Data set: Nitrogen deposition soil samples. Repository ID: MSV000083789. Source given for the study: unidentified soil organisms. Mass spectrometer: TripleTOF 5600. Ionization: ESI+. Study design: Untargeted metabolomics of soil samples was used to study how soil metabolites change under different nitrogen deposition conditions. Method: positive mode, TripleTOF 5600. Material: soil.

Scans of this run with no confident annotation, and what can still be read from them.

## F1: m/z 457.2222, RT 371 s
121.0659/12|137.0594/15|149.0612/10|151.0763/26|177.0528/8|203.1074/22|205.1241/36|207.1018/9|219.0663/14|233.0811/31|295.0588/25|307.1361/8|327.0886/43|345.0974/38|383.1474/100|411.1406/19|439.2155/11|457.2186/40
Candidate ion formulas, none certain: C27H29N4O3+ (89% of fragment height). Small ions: 121.0659 C8H9O+.

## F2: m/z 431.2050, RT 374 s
59.0610/1|105.0726/11|107.0899/9|133.0650/100 <C9H9O+>|147.0776/3|151.0706/10|213.1557/6|279.1319/19|297.1075/2
Likely formula C24H30O7 ([M+H]+, ion C24H31O7+). Class: Benzene and substituted derivatives. A better scan would help confirm this.

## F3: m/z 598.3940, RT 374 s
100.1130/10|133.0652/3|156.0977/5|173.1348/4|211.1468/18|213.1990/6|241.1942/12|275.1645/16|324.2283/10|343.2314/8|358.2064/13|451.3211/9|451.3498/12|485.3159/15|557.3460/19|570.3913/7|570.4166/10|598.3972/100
Small ions: 100.1130 C6H14N+.

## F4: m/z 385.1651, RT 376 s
91.0533/18 <C7H7+>|107.0509/11|121.0652/9 <C8H9O+>|137.0600/100 <C8H9O2+>|149.0644/8|151.0354/8|151.0713/4|163.0439/4|163.0710/4|177.0543/14 <C10H9O3+>|193.0468/19|205.0484/16 <C11H9O4+>|261.1165/8|295.2003/9|301.1023/9|317.1028/19 <C17H17O6+ (C5H8 lost)>|329.0998/27 <C18H17O6+ (C4H8 lost)>|385.1619/38 <precursor>
Tentatively COc1ccc(C2COc3cc(OC)c(CC=C(C)C)c(O)c3C2=O)c(O)c1 or a related isomer (C22H24O6, [M+H]+). Class: Isoflavonoids.

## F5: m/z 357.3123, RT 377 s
46.0683/4|67.0551/14 <C5H7+>|91.0554/100 <C7H7+>|93.0705/11 <C7H9+>|105.0696/12 <C8H9+>|121.1028/25|131.0888/7|161.1342/14|279.2392/10|305.2425/10
Best ion formula, uncertain: C20H41N2O3+. This ion alone may not settle the call.

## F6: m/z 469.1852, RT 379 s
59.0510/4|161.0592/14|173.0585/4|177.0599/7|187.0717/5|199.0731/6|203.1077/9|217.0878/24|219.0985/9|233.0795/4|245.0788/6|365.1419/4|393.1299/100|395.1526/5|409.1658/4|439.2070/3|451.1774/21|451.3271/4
Candidate ion formulas, none certain: C25H26N4NaO4+ (90% of fragment height). Mass differences fit H2O to 451.1774.

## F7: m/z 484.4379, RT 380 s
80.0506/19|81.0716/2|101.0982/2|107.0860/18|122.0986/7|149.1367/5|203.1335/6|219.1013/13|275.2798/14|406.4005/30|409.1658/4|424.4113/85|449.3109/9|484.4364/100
Small ions: 107.0860 C8H11+, 80.0506 C5H6N+.

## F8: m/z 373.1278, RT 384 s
60.0845/15|79.0588/11|95.0855/10 <C7H11+>|105.0692/46 <C8H9+>|107.0500/33 <C7H7O+>|121.0640/14 <C8H9O+>|133.0659/52 <C9H9O+>|137.0243/78 <C7H5O3+>|145.0675/32|147.0821/21|161.1000/10|163.0726/23|173.0824/19 <C8H13O4+>|181.0851/11 <C10H13O3+>|209.1153/11|268.9991/10|355.1195/100 <C20H19O6+ (H2O lost)>|355.1885/15
Best ion formula, uncertain: C20H21O7+.

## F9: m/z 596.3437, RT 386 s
121.0652/7 <C8H9O+>|147.0748/1|181.0919/5|203.0882/2|318.2431/59 <C20H32NO2+>|596.3395/100 <precursor>
Best ion formula, uncertain: C31H50NO10+. A better scan would help confirm this.
Chance of each structure for C31H49NO10 [M+H]+: Oxycodegol, COCCOCCOCCOCCOCCOCCOC1CCC2(O)C3Cc4ccc(OC)c5c4C2(CCN3C)C1O5 (33%) | not listed (67%)

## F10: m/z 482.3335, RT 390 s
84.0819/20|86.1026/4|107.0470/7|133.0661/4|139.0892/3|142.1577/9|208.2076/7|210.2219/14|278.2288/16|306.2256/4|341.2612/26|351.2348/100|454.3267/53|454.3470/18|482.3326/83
Small ions: 142.1577 C9H20N+, 84.0819 C5H10N+. Often a marker: 84.0819 (lysine or pipecolate immonium); isomers are possible.

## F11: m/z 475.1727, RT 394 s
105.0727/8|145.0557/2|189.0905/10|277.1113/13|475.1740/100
Ion formula C26H28NaO7+; adduct and structure open. This ion alone may not settle the call.

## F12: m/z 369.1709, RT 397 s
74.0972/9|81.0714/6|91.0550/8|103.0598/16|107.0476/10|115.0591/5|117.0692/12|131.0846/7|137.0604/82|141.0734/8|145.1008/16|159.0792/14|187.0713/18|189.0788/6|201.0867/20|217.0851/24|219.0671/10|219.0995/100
Small ions: 91.0550 C7H7+, 81.0714 C6H9+, 74.0972 C4H12N+.

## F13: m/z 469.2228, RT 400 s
149.0614/8|151.0770/11|165.0543/21 <C9H9O3+>|177.0540/14 <C10H9O3+>|203.1098/31|205.1196/11|219.1011/27 <C13H15O3+>|221.1159/50 <C13H17O3+>|237.1114/12 <C13H17O4+>|245.0805/7 <C14H13O4+>|355.1160/45 <C20H19O6+>|395.1472/13 <C23H23O6+ (C4H10O lost)>|409.1778/25|413.1538/39|451.1795/18|451.2130/26 <C27H31O6+ (H2O lost)>|451.3134/7|469.2247/100 <precursor>
Best ion formula, uncertain: C27H33O7+.

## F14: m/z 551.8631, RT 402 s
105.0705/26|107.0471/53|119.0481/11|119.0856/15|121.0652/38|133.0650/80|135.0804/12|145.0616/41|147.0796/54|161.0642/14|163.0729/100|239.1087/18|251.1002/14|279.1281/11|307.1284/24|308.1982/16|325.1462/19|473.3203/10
Small ions: 119.0856 C9H11+, 105.0705 C8H9+.

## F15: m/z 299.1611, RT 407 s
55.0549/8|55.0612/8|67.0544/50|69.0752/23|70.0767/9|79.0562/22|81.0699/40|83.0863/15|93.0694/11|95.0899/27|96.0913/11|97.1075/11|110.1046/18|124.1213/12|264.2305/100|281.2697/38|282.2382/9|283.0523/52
Small ions: 83.0863 C6H11+, 81.0699 C6H9+, 67.0544 C5H7+, 55.0549 C4H7+.
